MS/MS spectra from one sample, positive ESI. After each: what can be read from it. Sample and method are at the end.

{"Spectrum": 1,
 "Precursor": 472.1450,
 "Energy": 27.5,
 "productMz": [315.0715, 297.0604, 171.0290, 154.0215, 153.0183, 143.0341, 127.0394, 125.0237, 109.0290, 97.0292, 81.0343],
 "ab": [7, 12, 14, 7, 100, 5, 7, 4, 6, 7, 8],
 "annotation": ["C13H15O9+ loss of C7H11NO3", "C13H13O8+ loss of C7H13NO4", "C7H7O5+", "", "C7H5O4+", "C6H7O4+", "C6H7O3+", "C6H5O3+", "C6H5O2+", "C5H5O2+", "C5H5O+"]}
-> Likely formula C20H22O12 ([M+NH4]+, ion C20H26NO12+). Class: Organooxygen compounds. Estimated probability 0.99.
Structure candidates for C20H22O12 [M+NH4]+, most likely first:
  COc1cc(OC2OC(COC(=O)c3cc(O)c(O)c(O)c3)C(O)C(O)C2O)ccc1O: 19%
  something else: 81%

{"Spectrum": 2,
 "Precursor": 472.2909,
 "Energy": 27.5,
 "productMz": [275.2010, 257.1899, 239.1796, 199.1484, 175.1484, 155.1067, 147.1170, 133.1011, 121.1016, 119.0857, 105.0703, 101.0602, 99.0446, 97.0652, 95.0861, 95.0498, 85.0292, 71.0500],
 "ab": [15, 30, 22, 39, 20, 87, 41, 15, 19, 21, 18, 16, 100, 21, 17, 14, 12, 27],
 "annotation": ["C18H27O2+ loss of C6H15NO6", "C18H25O+", "C18H23+", "C15H19+", "C13H19+", "C9H15O2+", "C11H15+", "C10H13+", "C9H13+", "C9H11+", "C8H9+", "C5H9O2+", "C5H7O2+", "C6H9O+", "C7H11+", "C6H7O+", "C4H5O2+", "C4H7O+"]}
-> Likely formula C24H38O8 ([M+NH4]+, ion C24H42NO8+). Estimated probability 0.85.

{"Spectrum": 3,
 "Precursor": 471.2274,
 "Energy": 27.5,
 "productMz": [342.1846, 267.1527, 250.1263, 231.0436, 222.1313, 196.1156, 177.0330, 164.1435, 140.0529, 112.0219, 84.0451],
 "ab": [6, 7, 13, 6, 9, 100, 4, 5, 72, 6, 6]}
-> Formula candidates: C21H35N4O6S+ 0.38.

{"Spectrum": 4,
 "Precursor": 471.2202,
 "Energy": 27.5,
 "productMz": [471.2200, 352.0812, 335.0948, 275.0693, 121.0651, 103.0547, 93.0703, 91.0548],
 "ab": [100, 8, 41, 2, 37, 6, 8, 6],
 "annotation": ["C21H36NaO10+ (precursor)", "", "C11H20NaO10+ loss of C10H16", "", "C8H9O+", "C8H7+", "C7H9+", "C7H7+"]}
-> Best ion formula, uncertain: C21H36NaO10+. Estimated probability 0.81.

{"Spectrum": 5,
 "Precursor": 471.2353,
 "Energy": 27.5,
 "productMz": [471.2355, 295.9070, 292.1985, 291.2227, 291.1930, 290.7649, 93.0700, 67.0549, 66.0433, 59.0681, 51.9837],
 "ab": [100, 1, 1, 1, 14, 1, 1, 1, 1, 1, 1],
 "annotation": ["C25H36NaO7+ (precursor)", "", "", "", "C16H28NaO3+ loss of C9H8O4", "", "C7H9+", "C5H7+", "", "", ""]}
-> Best ion formula, uncertain: C25H36NaO7+. Estimated probability 0.53.

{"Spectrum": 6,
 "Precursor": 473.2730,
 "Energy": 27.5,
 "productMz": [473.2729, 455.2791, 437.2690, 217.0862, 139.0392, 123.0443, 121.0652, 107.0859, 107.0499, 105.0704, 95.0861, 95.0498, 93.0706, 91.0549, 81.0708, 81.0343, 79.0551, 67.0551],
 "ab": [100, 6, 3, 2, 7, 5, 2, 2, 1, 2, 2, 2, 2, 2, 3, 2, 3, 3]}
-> Small ions: 139.0392 C7H7O3+, 123.0443 C7H7O2+, 121.0652 C8H9O+, 107.0859 C8H11+, 105.0704 C8H9+, 95.0861 C7H11+.

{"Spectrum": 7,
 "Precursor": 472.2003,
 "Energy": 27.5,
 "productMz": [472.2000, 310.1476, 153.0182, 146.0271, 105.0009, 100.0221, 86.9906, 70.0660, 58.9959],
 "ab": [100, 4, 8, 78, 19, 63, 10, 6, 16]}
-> Small ions: 153.0182 C7H5O4+. Formula candidates: C22H34NO8S+ 0.33.

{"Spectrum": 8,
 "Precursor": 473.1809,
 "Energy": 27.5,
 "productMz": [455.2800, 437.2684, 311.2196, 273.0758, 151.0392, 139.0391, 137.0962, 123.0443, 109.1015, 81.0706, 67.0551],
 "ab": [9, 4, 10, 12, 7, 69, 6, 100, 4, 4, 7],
 "annotation": ["", "", "", "C15H13O5+", "C8H7O3+", "C7H7O3+", "C9H13O+", "C7H7O2+", "C8H13+", "C6H9+", "C5H7+"]}
-> Likely formula C25H28O9 ([M+H]+, ion C25H29O9+). Estimated probability 0.71.

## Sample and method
Source given for the study: Persicaria chinensis
Acquired on: Q Exactive
Project: Reference metabolome of Persicaria chinensis, several tissues, redundant spectra removed
